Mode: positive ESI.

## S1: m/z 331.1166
+++, above 30% of base peak: 91.055 [C7H7+]	98.985	149.023 [C8H5O3+]	114.091. ++, 10-30%: 331.115 [C18H19O6+ precursor]. +, below 10%: 253.086 [C16H13O3+ (loss of C2H6O3)]	211.076 [C14H11O2+]	92.058	149.060 [C9H9O2+]	181.050 [C9H9O4+]	137.059 [C8H9O2+]	241.082	167.070 [C9H11O3+]	165.054 [C9H9O3+].
Result: Likely formula C18H18O6 ([M+H]+, ion C18H19O6+). Elutes at 7.9 min.

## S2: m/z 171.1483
+++, above 30% of base peak: 171.149 [C9H19N2O+ precursor]	130.966	89.071 [C3H9N2O+ (loss of C6H10)]	69.070 [C5H9+]	107.085 [C8H11+ (loss of CH8N2O)]	111.081 [C7H11O+ (loss of C2H8N2)]	125.096 [C8H13O+ (loss of CH6N2)]	93.070 [C7H9+ (loss of C2H10N2O)]	72.045 [C3H6NO+ (loss of C6H13N)]	83.086 [C6H11+ (loss of C3H8N2O)]. ++, 10-30%: 153.091	95.086 [C7H11+ (loss of C2H8N2O)]	109.101 [C8H13+ (loss of CH6N2O)]	148.977.
Result: Composition C9H19N2O+; not identified further. This scan alone may not settle the call. Elutes at 7.9 min.

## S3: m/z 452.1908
+++, above 30% of base peak: 316.129 [C18H20O5+•]	273.075 [C15H13O5+]	167.070 [C9H11O3+]. ++, 10-30%: 317.134. +, below 10%: 137.060 [C8H9O2+]	345.133 [C19H21O6+]	181.050 [C9H9O4+]	161.060	274.080	151.076	328.129	175.076	217.085	72.918.
Result: Tentative composition C22H30NO9+. Another ion of the same compound would help confirm this. Elutes at 7.9 min.

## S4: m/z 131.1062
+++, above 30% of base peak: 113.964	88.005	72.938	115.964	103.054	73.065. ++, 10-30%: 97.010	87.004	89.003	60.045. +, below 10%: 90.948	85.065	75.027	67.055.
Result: Likely formula C7H14O2 ([M+H]+, ion C7H15O2+). Some main peaks are unassigned, so the spectrum may be mixed. Elutes at 8.0 min.

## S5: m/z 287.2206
+++, above 30% of base peak: 119.085 [C9H11+]	69.070 [C5H9+]	111.117 [C8H15+]	106.086. ++, 10-30%: 107.049 [C7H7O+]	88.076	135.080 [C9H11O+]. +, below 10%: 95.049 [C6H7O+]	98.984	134.059	63.000	125.059 [C7H9O2+]	224.965	148.935.
Result: [M+H]+ of C16H30O4, probably 2,2,4-Trimethyl-1,3-pentadienol diisobutyrate, CC(C)C(=O)OCC(C)(C)C(OC(=O)C(C)C)C(C)C. Class: Carboxylic acids and derivatives. Elutes at 8.0 min.
Candidates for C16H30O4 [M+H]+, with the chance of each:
2,2,4-Trimethyl-1,3-pentadienol diisobutyrate, CC(C)C(=O)OCC(C)(C)C(OC(=O)C(C)C)C(C)C: 0.79
other: 0.21

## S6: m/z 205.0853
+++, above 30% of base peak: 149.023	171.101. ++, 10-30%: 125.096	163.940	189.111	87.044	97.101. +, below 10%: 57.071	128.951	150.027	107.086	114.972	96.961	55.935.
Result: Composition C12H13O3+; not identified further. Elutes at 8.0 min.

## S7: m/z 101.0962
+++, above 30% of base peak: 55.055 [C4H7+ (loss of C2H6O)]	83.050	74.097	59.050 [C3H7O+ (loss of C3H6)]. ++, 10-30%: 59.061	74.060. +, below 10%: 56.965	93.058	60.045	90.022	56.058.
Result: Likely formula C6H12O ([M+H]+, ion C6H13O+). Elutes at 8.0 min.
Candidates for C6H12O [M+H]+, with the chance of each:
Methyl isobutyl ketone, CC(=O)CC(C)C: 0.46
other: 0.54

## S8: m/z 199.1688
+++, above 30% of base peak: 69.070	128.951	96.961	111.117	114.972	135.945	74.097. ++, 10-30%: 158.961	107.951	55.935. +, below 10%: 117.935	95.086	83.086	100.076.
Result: Likely formula C12H22O2 ([M+H]+, ion C12H23O2+). Some main peaks are unassigned, so the spectrum may be mixed. Elutes at 8.0 min.

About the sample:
The study covers: Bacteria, Fungi
Mass spectrometer: Q Exactive Plus
Material: building material coupon swab
Setting: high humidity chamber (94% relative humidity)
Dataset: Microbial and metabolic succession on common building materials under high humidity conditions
